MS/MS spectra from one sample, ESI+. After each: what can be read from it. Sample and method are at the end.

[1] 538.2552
big peaks (> 33 %):
136.0759 [C8H10NO+]; 137.0599 [C8H9O2+]; 159.0918 [C10H11N2+]; 179.0704 [C10H11O3+]; 297.1598 [C18H21N2O2+]
mid-size peaks (8–33 %):
119.0494 [C8H7O+]; 146.0599 [C9H8NO+]; 147.0441 [C9H7O2+]; 188.0706 [C11H10NO2+]; 196.0967 [C10H14NO3+]; 478.2347 [C27H32N3O5+ (C2H4O2 lost)]; 492.2492 [C28H34N3O5+ (CH2O2 lost)]; 520.2454 [C29H34N3O6+ (H2O lost)]; 538.2554 [C29H36N3O7+ precursor]
Annotation: Tentative composition C29H36N3O7+. (p = 0.68). Collision energy 27.5.

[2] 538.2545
big peaks (> 33 %):
136.0760 [C8H10NO+]; 160.0757 [C10H10NO+]; 202.0863 [C12H12NO2+]; 297.1596 [C18H21N2O2+]
mid-size peaks (8–33 %):
136.0622; 159.0917 [C10H11N2+]; 219.1126 [C12H15N2O2+]; 274.1436 [C16H20NO3+]; 279.1494 [C18H19N2O+]; 357.1806 [C20H25N2O4+]; 478.2340 [C27H32N3O5+ (C2H4O2 lost)]; 492.2484 [C28H34N3O5+ (CH2O2 lost)]; 506.2281 [C28H32N3O6+ (CH4O lost)]; 538.2539 [C29H36N3O7+ precursor]
Annotation: Likely formula C29H35N3O7 ([M+H]+, ion C29H36N3O7+). Likely class: Carboxylic acids and derivatives. (p = 0.79). Collision energy 27.5.

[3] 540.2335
big peaks (> 33 %):
136.0758 [C8H10NO+]; 157.0760 [C10H9N2+]; 203.0815 [C11H11N2O2+]; 522.2235 [C28H32N3O7+ (H2O lost)]
mid-size peaks (8–33 %):
130.0652 [C9H8N+]; 158.0598 [C10H8NO+]; 159.0919 [C10H11N2+]; 175.0865 [C10H11N2O+]; 186.0548 [C11H8NO2+]; 219.1013 [C13H15O3+]; 274.1434 [C16H20NO3+]
small peaks (≤ 8 %):
137.0598 [C8H9O2+]; 185.0710 [C11H9N2O+]; 478.2318
Annotation: Likely formula C28H33N3O8 ([M+H]+, ion C28H34N3O8+). Likely class: Carboxylic acids and derivatives. (p = 0.85). Collision energy 27.5.

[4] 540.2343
big peaks (> 33 %):
136.0759 [C8H10NO+]; 157.0761 [C10H9N2+]; 203.0816 [C11H11N2O2+]; 522.2241 [C28H32N3O7+ (H2O lost)]
mid-size peaks (8–33 %):
130.0652 [C9H8N+]; 158.0601 [C10H8NO+]; 159.0918 [C10H11N2+]; 175.0865 [C10H11N2O+]; 186.0549 [C11H8NO2+]; 221.0924 [C11H13N2O3+]; 274.1440 [C16H20NO3+]; 478.2344 [C27H32N3O5+ (CH2O3 lost)]; 494.2280 [C27H32N3O6+ (CH2O2 lost)]; 540.2340 [C28H34N3O8+ precursor]
Annotation: Likely formula C28H33N3O8 ([M+H]+, ion C28H34N3O8+). Likely class: Carboxylic acids and derivatives. (p = 0.85). Collision energy 27.5.

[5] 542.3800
big peaks (> 33 %):
154.1227 [C9H16NO+]; 171.1492 [C9H19N2O+]; 182.1541 [C11H20NO+]; 341.2438 [C18H33N2O4+]; 355.2594 [C19H35N2O4+]
mid-size peaks (8–33 %):
199.1806 [C11H23N2O+]; 369.2757 [C20H37N2O4+]
small peaks (≤ 8 %):
56.0504; 109.1015 [C8H13+]; 168.1392; 170.1181 [C9H16NO2+]; 181.1703; 323.2321; 337.2491 [C19H33N2O3+]
Annotation: Likely formula C28H51N3O7 ([M+H]+, ion C28H52N3O7+). (p = 0.79). Collision energy 27.5.

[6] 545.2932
big peaks (> 33 %):
86.0970 [C5H12N+]; 116.0709 [C5H10NO2+]; 187.1441 [C9H19N2O2+]; 430.2296 [C18H32N5O7+]; 545.2896 [C23H41N6O9+ precursor]
mid-size peaks (8–33 %):
70.0659 [C4H8N+]; 74.0608 [C3H8NO+]; 101.0715 [C4H9N2O+]; 130.0865 [C6H12NO2+]; 142.1230 [C8H16NO+]; 199.1076 [C9H15N2O3+]; 216.0982 [C8H14N3O4+]; 412.2188 [C18H30N5O6+]; 527.2826 [C23H39N6O8+ (H2O lost)]
Annotation: Tentative composition C23H41N6O9+. (p = 0.60). Collision energy 27.5.
Ranked candidates for C23H40N6O9 [M+H]+: CCC(C)C(N)C(=O)NC(C(=O)NC(C(=O)NC(CC(N)=O)C(=O)N1CCCC1C(=O)O)C(C)O)C(C)O, p=0.09 | CC(C)CC(NC(=O)C(N)C(C)O)C(=O)NC(CC(N)=O)C(=O)NC(C(=O)N1CCCC1C(=O)O)C(C)O (in silico), p=0.08 | something else, p=0.83

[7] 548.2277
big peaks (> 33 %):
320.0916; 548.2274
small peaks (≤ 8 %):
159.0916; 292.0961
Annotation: Ranked ion formulas (unconfirmed): C23H38N3O10S+ (92% of fragment height). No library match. Collision energy 27.5.

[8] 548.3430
big peaks (> 33 %):
67.0552 [C5H7+]; 81.0706 [C6H9+]; 93.0705 [C7H9+]; 107.0860 [C8H11+]; 109.1015 [C8H13+]; 351.2533 [C21H35O4+]
mid-size peaks (8–33 %):
79.0551 [C6H7+]; 95.0863 [C7H11+]; 105.0704 [C8H9+]; 119.0858 [C9H11+]; 133.1016 [C10H13+]; 135.1169 [C10H15+]; 147.1168 [C11H15+]; 277.2161 [C18H29O2+]
Annotation: A weak lead: MGMG 18:3;O, C27H46O10, [M+NH4]+. (p = 0.55). Collision energy 27.5.

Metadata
Organism listed for the study: Astragalus membranaceus
MS platform: Q Exactive
Title: Reference metabolome of Astragalus membranaceus, several tissues, redundant spectra removed
